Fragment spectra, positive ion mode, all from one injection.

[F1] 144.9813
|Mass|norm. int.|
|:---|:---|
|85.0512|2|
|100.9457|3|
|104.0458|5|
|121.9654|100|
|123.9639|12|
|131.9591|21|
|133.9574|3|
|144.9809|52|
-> Reads as inorganic or metal-containing ion. Confidence 0.80. RT 13.1 min.

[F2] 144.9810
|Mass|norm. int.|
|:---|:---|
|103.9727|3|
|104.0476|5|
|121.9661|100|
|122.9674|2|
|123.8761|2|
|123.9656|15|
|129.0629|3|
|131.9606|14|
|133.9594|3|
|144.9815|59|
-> Reads as inorganic or metal-containing ion. Confidence 0.80. RT 13.2 min.

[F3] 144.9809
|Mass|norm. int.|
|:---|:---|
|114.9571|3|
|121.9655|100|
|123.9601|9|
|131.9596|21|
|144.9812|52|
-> Reads as inorganic or metal-containing ion. A better scan would help confirm this. Confidence 0.78. RT 13.2 min.

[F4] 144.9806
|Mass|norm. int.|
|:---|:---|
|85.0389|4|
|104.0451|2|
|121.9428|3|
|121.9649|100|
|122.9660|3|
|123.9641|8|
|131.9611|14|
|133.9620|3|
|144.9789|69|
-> Reads as inorganic or metal-containing ion. Confidence 0.80. RT 13.2 min.

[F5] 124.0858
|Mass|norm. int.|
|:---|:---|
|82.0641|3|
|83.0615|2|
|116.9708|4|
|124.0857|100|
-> Tentative composition C6H10N3+. Confidence 0.70. RT 13.2 min.
Peak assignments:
- 124.0857 precursor
- 83.0615 C4H7N2+ (loss of C2H3N)
- 82.0641 C5H8N+ (loss of CH2N2)

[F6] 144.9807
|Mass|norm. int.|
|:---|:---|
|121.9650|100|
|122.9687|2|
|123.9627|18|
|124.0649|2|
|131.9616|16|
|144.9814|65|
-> Reads as inorganic or metal-containing ion. Confidence 0.80. RT 13.2 min.

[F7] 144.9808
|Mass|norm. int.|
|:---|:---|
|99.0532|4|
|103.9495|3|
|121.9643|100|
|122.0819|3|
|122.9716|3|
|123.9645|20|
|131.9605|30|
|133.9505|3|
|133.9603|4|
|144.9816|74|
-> Reads as inorganic or metal-containing ion. Confidence 0.80. RT 13.2 min.

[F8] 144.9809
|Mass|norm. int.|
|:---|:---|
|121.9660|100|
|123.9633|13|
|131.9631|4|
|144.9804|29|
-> Reads as inorganic or metal-containing ion. Confidence 0.80. RT 13.2 min.

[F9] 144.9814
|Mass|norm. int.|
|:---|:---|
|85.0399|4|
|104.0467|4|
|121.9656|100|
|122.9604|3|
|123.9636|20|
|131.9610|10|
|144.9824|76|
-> Reads as inorganic or metal-containing ion. Confidence 0.80. RT 13.3 min.

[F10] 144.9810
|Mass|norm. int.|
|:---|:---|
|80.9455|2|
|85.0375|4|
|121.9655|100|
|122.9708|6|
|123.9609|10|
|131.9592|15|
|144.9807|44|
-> Reads as inorganic or metal-containing ion. Confidence 0.80. RT 13.3 min.

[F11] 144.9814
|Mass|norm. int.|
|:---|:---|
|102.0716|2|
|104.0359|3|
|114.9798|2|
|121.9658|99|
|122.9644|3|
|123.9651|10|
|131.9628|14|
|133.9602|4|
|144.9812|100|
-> Reads as inorganic or metal-containing ion. Confidence 0.80. RT 13.3 min.

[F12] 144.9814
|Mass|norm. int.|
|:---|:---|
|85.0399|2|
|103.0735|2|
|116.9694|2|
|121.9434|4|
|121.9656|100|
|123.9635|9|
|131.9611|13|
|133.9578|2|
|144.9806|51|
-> Reads as inorganic or metal-containing ion. Confidence 0.80. RT 13.3 min.

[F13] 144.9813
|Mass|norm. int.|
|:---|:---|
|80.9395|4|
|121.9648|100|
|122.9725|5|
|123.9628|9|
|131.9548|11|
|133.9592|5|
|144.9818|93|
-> Reads as inorganic or metal-containing ion. A better scan would help confirm this. Confidence 0.78. RT 13.3 min.

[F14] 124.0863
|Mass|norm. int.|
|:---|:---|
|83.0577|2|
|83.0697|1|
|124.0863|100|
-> The ion is C6H10N3+. A better scan would help confirm this. RT 13.3 min.

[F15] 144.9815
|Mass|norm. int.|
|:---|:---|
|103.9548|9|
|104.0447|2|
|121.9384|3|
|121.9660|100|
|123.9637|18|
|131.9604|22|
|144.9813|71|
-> Reads as inorganic or metal-containing ion. Confidence 0.80. RT 13.3 min.

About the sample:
Organism: Citrus sinensis
Instrument: maXis 4G
Study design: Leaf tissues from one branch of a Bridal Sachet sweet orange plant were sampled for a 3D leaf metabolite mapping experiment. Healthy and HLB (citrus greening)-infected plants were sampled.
Material: leaf
Extract: ethanol (100%)
Dataset: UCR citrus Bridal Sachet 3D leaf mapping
